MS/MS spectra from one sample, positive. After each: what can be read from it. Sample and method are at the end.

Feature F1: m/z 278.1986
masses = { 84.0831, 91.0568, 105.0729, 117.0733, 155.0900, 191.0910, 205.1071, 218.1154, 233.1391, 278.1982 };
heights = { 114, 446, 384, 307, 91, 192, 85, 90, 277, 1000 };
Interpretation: Ion formula probably C13H28NO5+. A better scan would help confirm this. Observed at 328 s.

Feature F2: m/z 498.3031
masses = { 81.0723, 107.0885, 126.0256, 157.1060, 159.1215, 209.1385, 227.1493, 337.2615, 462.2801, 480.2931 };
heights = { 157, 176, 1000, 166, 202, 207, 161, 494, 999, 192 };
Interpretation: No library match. Formula: undetermined. Precursor loses H2O to 480.2931, 2 H2O to 462.2801. Observed at 330 s.

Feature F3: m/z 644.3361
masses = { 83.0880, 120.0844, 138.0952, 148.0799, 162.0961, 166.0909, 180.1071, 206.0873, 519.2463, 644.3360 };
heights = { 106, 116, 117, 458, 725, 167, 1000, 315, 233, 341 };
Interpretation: Ion formula probably C33H47N4O9+. The selected precursor is its M+1 isotope peak. Observed at 331 s.

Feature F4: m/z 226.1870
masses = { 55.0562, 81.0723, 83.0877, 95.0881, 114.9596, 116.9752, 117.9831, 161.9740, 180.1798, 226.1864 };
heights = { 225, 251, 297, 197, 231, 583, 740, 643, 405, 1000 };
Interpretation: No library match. Formula: undetermined. Precursor loses CH2O2 to 180.1798. Observed at 335 s.

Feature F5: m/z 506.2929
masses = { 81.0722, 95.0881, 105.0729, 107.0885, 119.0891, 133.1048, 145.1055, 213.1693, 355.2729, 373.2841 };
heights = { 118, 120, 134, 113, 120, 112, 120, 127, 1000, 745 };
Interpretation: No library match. Formula candidates: C28H44NO5S+ (67% of fragment height). Observed at 340 s.

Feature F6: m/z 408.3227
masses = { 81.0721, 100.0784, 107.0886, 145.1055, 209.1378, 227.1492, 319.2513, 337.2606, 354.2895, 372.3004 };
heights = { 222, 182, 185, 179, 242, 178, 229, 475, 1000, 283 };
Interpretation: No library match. Formula: undetermined. Precursor loses 2 H2O to 372.3004, 3 H2O to 354.2895. Observed at 346 s.

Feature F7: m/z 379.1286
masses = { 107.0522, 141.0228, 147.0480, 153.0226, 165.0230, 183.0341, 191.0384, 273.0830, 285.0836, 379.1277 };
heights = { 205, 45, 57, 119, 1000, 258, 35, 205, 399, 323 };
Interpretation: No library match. Formula candidates: C13H23N4O7S+ (86% of fragment height). Observed at 352 s.

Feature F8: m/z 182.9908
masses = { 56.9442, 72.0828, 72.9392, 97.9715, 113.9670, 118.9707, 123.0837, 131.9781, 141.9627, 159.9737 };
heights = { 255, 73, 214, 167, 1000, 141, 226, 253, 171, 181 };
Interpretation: Likely inorganic or metal-containing ion. Estimated probability 0.80. Observed at 359 s.

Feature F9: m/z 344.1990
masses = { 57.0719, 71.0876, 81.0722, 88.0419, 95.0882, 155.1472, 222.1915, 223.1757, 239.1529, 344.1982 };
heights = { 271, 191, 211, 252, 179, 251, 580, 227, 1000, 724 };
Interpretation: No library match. Formula: undetermined. Observed at 359 s.

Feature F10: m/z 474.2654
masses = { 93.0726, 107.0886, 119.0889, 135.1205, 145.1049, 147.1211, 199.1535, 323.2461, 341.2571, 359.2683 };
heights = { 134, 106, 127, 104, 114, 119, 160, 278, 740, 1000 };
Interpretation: Ion formula probably C25H41NNaO4S+. The call may need more than this one scan. Estimated probability 0.54. Observed at 364 s.
Candidates for C25H41NO4S [M+Na]+, with the chance of each: CC(=O)NC(CS(=O)CC=C(C)CCC=C(C)CCC=C(C)CCC=C(C)C)C(=O)O (19%); none of these (81%)
Peak assignments: 119.0889 C6H15S+; 145.1049 C8H17S+; 147.1211 C8H19S+; 199.1535 C12H23S+

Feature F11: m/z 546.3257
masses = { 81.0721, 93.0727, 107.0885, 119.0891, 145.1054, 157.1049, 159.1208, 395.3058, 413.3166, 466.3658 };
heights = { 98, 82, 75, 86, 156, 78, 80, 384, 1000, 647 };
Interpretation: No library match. Formula candidates: C31H48NO5S+ (70% of fragment height). Precursor loses SO3 to 466.3658. Observed at 385 s.

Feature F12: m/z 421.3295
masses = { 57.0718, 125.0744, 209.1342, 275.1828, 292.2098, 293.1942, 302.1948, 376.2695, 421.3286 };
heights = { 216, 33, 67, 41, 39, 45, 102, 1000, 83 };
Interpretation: Ion formula probably C21H45N2O6+. This ion alone may not settle the call. Estimated probability 0.79. Observed at 390 s.
Peak assignments: 209.1342 C16H17+; 293.1942 C14H29O6+ (C7H16N2 lost); 376.2695 C19H38NO6+ (C2H7N lost); 421.3286 precursor

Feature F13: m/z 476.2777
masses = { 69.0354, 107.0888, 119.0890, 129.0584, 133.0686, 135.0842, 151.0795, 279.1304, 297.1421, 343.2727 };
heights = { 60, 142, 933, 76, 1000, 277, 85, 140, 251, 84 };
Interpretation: Composition C23H43NO7P+; not identified further. A better scan would help confirm this. Some main peaks are unassigned, so the spectrum may be mixed. Observed at 407 s.

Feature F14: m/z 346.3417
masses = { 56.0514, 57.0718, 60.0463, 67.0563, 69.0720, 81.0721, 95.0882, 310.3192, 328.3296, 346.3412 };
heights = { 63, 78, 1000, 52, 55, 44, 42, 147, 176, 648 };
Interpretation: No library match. Formula: undetermined. Precursor loses H2O to 328.3296, 2 H2O to 310.3192. Observed at 422 s.

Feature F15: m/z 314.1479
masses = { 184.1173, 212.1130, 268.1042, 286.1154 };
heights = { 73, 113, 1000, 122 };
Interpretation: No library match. Formula: undetermined. Precursor loses C2H4 to 286.1154, C2H6O to 268.1042. Observed at 426 s.

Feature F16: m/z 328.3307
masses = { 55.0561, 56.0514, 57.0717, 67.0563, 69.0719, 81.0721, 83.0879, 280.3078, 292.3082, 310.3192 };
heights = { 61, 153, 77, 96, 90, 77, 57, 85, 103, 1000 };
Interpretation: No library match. Formula: undetermined. Precursor loses H2O to 310.3192, 2 H2O to 292.3082. Observed at 429 s.

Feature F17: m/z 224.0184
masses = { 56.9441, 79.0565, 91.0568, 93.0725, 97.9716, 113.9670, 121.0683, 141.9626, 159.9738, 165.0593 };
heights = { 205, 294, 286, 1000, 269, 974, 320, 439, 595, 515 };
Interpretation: Ion formula probably C10H10NOS2+. The call may need more than this one scan. Some main peaks are unassigned, so the spectrum may be mixed. Observed at 447 s.

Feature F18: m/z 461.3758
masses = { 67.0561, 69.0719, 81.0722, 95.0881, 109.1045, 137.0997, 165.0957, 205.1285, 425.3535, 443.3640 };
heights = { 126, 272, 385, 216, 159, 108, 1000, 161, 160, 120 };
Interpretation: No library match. Formula: undetermined. Precursor loses H2O to 443.3640, 2 H2O to 425.3535. Observed at 454 s.

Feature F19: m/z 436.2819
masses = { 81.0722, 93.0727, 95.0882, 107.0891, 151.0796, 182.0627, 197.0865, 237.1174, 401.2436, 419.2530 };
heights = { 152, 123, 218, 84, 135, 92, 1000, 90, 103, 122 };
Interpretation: Ion formula probably C21H43NO6P+. This ion alone may not settle the call. Some main peaks are unassigned, so the spectrum may be mixed. Observed at 458 s.

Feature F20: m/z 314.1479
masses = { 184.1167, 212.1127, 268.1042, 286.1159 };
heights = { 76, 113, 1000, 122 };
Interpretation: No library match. Formula: undetermined. Precursor loses C2H4 to 286.1159, C2H6O to 268.1042. Observed at 469 s.

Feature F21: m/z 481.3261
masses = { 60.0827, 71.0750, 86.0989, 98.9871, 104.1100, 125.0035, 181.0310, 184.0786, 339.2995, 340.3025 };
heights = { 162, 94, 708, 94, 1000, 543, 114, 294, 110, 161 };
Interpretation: Ion formula probably C29H46NaO4+. This ion alone may not settle the call. Some main peaks are unassigned, so the spectrum may be mixed. Observed at 471 s.

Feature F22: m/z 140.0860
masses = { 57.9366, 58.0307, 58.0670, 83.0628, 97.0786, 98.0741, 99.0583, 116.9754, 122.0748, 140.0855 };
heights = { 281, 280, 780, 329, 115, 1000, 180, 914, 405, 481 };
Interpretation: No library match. Formula: undetermined. Precursor loses H2O to 122.0748, C2H2O to 98.0741. Observed at 478 s.

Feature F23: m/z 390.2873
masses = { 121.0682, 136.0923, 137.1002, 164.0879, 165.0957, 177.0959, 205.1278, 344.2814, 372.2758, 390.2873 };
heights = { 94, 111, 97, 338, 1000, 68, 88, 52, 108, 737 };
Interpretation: Ion formula probably C20H40NO6+. The call may need more than this one scan. Some main peaks are unassigned, so the spectrum may be mixed. Observed at 480 s.

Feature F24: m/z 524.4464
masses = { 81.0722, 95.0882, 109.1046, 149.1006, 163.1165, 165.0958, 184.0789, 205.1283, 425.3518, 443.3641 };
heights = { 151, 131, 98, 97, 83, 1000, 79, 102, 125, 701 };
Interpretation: Ion formula probably C33H59NNaO2+. This ion alone may not settle the call. Some main peaks are unassigned, so the spectrum may be mixed. Observed at 488 s.

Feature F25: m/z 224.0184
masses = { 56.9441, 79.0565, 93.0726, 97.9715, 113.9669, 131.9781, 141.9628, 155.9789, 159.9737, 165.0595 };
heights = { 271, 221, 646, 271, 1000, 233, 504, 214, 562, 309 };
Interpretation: Ion formula probably C10H10NOS2+. The call may need more than this one scan. Some main peaks are unassigned, so the spectrum may be mixed. Observed at 505 s.

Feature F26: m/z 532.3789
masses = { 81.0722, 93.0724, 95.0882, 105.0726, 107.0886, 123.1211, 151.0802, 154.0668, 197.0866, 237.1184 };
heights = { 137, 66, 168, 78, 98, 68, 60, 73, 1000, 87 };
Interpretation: Ion formula probably C26H56NNaO6P+. A better scan would help confirm this. Some main peaks are unassigned, so the spectrum may be mixed. Observed at 510 s.

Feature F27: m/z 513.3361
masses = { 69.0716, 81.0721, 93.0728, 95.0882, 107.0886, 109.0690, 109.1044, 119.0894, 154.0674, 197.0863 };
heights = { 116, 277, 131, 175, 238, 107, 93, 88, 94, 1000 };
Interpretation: Ion formula probably C30H50KO4+. This ion alone may not settle the call. Some main peaks are unassigned, so the spectrum may be mixed. Observed at 523 s.

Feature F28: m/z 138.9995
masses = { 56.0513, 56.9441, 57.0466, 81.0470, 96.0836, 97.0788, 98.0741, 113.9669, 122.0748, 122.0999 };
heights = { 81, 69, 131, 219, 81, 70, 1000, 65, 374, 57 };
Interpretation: Likely inorganic or metal-containing ion. A better scan would help confirm this. Estimated probability 0.68. Observed at 527 s.

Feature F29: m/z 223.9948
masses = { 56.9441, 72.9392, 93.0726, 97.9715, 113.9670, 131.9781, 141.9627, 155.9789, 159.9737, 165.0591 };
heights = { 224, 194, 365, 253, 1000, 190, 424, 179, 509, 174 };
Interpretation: Likely inorganic or metal-containing ion. Estimated probability 0.80. Observed at 531 s.

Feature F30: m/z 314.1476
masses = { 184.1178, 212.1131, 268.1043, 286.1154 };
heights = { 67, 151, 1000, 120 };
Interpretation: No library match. Formula: undetermined. Precursor loses C2H4 to 286.1154, C2H6O to 268.1043. Observed at 533 s.

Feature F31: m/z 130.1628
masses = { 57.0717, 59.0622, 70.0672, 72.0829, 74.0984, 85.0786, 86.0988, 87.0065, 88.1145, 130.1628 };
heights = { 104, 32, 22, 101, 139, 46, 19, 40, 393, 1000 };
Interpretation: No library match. Formula: undetermined. Precursor loses C3H6 to 88.1145. Observed at 558 s.

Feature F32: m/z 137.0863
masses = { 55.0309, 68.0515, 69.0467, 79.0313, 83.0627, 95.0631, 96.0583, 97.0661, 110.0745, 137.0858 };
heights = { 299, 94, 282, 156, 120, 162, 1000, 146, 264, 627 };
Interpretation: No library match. Formula: undetermined. Precursor loses HCN to 110.0745. By mass alone: 97.0661 C6H9O+. Observed at 560 s.

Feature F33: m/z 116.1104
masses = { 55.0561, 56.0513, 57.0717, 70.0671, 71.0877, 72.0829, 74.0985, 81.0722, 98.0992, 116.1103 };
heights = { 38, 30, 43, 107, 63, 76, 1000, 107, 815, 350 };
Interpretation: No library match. Formula: undetermined. Precursor loses H2O to 98.0992, H2O + NH3 to 81.0722, C2H2O to 74.0985. Observed at 568 s.

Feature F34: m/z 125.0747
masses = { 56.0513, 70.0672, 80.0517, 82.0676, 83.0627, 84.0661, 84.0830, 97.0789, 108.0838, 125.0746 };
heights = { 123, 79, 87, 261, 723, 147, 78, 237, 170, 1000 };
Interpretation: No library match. Formula: undetermined. Precursor loses CO to 97.0789, C2H2O to 83.0627, HNCO to 82.0676. Observed at 569 s.

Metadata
Sample origin: Mus musculus
Acquired on: Q Exactive
Study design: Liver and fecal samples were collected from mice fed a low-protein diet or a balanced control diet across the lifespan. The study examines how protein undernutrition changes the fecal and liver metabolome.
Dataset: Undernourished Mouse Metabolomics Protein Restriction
